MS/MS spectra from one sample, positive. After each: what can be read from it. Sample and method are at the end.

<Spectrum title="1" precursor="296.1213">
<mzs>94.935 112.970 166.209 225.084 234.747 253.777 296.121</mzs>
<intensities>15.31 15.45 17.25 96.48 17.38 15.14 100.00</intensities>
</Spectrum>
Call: Best ion formula, uncertain: C17H18N3S+. This scan alone may not settle the call. Much of the strong signal is not assigned to this ion. Retention time: 4.1 min. Energy setting: 35.

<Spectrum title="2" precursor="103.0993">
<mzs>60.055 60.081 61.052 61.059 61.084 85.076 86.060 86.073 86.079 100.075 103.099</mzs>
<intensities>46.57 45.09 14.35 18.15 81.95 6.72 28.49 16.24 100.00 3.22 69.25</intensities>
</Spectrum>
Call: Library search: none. Formula: undetermined. The spectrum may be mixed. Retention time: 4.0 min. Energy setting: 35.

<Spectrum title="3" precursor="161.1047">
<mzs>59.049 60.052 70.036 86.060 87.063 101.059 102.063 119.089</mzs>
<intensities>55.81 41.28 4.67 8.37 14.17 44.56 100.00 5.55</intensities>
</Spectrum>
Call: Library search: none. Formula: undetermined. The spectrum may be mixed. Retention time: 4.1 min. Energy setting: 35.

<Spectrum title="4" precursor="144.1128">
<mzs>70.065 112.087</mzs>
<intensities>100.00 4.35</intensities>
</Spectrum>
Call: Ion C6H14N3O+, likely [M+H]+ of C6H13N3O; structure open. Confidence 0.86. Retention time: 4.1 min. Energy setting: 35.
Ranked candidates for C6H13N3O [M+H]+: 2-methoxypyrrolidine-1-carboximidamide, COC1CCCN1C(=N)N, p=0.46; something else, p=0.54

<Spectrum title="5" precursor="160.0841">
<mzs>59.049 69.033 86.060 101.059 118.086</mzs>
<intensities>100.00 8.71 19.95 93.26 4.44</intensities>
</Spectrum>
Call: Best ion formula, uncertain: C7H11N3Na+. Another ion of the same compound would help confirm this. The spectrum may be mixed. Retention time: 4.1 min. Energy setting: 35.

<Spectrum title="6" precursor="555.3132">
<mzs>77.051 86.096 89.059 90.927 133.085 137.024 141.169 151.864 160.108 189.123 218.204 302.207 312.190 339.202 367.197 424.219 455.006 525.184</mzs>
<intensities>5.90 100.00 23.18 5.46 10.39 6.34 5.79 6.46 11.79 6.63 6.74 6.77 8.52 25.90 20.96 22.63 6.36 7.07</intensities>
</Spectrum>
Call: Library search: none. Formula: undetermined. Retention time: 4.1 min. Energy setting: 35.

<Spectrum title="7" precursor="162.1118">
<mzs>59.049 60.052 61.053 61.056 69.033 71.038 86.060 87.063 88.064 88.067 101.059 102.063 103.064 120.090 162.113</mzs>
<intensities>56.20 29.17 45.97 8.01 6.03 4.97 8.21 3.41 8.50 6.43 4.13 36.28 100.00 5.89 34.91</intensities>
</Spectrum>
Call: Best ion formula, uncertain: C7H16NO3+. Possibly formed in the source. Retention time: 4.1 min. Energy setting: 35.

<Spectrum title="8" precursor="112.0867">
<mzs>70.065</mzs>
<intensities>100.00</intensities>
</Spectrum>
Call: Ion C5H10N3+, likely [M+H]+ of C5H9N3; structure open. Confidence 0.87. Retention time: 4.1 min. Energy setting: 35.
Ranked candidates for C5H9N3 [M+H]+: 2,5-dihydropyrrole-1-carboximidamide, N=C(N)N1CC=CC1, p=0.30; pyrrolidin-2-ylcyanamide, N#CNC1CCCN1, p=0.17; something else, p=0.53

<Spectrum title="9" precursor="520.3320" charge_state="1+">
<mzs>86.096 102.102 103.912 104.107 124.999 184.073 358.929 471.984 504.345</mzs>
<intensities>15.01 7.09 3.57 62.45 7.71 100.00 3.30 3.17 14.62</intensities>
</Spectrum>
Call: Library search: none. Formula: undetermined. Retention time: 4.0 min. Energy setting: 35.

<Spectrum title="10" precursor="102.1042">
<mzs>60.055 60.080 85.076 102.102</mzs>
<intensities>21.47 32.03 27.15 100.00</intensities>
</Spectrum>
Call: Ion C4H12N3+, likely [M+H]+ of C4H11N3; structure open. Confidence 0.82. Retention time: 4.0 min. Energy setting: 35.
Ranked candidates for C4H11N3 [M+H]+: 2-propylguanidine, CCCN=C(N)N, p=0.37; something else, p=0.63

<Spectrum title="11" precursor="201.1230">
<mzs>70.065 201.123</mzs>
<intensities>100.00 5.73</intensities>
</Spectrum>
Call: Best ion formula, uncertain: C9H17N2O3+. Confidence 0.89. Retention time: 4.2 min. Energy setting: 35.
Ranked candidates for C9H16N2O3 [M+H]+: ethyl 2-(pyrrolidine-2-carbonylamino)acetate, CCOC(=O)CNC(=O)C1CCCN1 (in silico), p=0.10; COC(=O)C(C)NC(=O)C1CCCN1 (in silico), p=0.03; something else, p=0.87

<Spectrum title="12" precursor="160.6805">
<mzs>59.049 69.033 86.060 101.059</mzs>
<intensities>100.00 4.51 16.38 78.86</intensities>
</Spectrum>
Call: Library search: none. Formula: undetermined. The spectrum may be mixed. Retention time: 4.1 min. Energy setting: 35.

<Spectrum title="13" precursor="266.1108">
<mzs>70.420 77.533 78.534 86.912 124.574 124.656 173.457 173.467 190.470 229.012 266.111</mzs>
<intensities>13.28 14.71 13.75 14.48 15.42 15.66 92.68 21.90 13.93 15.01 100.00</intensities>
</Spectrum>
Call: Best ion formula, uncertain: C10H17N3NaO4+. Another ion of the same compound would help confirm this. Much of the strong signal is not assigned to this ion. Retention time: 4.1 min. Energy setting: 35.

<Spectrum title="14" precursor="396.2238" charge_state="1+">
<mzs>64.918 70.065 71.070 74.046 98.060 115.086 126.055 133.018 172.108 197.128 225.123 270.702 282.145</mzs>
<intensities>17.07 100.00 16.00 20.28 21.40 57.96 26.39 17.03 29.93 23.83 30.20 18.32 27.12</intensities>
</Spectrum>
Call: Ion C18H30N5O5+, likely [M+H]+ of C18H29N5O5; structure open. Confidence 0.88. Retention time: 4.0 min. Energy setting: 35.

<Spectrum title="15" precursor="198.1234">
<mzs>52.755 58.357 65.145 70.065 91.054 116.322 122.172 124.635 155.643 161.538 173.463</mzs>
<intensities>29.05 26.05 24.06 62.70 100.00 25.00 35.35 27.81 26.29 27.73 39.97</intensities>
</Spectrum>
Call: Fragment formulas: 91.054 C7H7+, 70.065 C4H8N+. Best ion formula, uncertain: C9H16N3O2+. Much of the strong signal is not assigned to this ion. The spectrum may be mixed. Retention time: 4.1 min. Energy setting: 35.

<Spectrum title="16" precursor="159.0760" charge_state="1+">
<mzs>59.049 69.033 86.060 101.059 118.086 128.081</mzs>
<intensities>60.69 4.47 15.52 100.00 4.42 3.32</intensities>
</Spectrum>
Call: Ion C6H11N2O3+, likely [M+H]+ of C6H10N2O3; structure open. Confidence 0.72. Retention time: 4.0 min. Energy setting: 35.

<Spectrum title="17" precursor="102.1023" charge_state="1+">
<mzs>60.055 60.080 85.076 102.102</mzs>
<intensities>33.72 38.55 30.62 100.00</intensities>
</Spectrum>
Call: [M+H]+ of C4H11N3; best candidate, uncertain: 2-propylguanidine, CCCN=C(N)N. Confidence 0.53. Retention time: 4.0 min. Energy setting: 35.
Ranked candidates for C4H11N3 [M+H]+: 2-propylguanidine, CCCN=C(N)N, p=0.53; something else, p=0.47

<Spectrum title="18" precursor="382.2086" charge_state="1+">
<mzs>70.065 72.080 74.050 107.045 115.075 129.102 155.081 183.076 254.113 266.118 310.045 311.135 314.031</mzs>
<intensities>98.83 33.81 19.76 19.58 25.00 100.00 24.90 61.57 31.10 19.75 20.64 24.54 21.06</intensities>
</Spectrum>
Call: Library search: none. Formula: undetermined. Retention time: 4.1 min. Energy setting: 35.

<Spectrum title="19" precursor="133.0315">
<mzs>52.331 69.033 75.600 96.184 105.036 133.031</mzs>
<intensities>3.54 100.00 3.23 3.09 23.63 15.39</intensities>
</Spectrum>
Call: Fragments: 105.036 C4H9OS+, 69.033 C4H5O+. The ion is C5H9O2S+. Confidence 0.98. Retention time: 4.2 min. Energy setting: 35.

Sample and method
Species: Homo sapiens
MS platform: Obitrap ID-X Tribrid
Study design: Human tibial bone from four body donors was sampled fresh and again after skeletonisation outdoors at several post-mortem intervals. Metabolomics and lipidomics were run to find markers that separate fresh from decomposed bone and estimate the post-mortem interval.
Sample metadata: time: 790 days post-mortem; method: HILIC, positive ESI, metabolomics; material: tibial bone; decomposition stage: Skeletonised; clinical group: deceased body donor
Title: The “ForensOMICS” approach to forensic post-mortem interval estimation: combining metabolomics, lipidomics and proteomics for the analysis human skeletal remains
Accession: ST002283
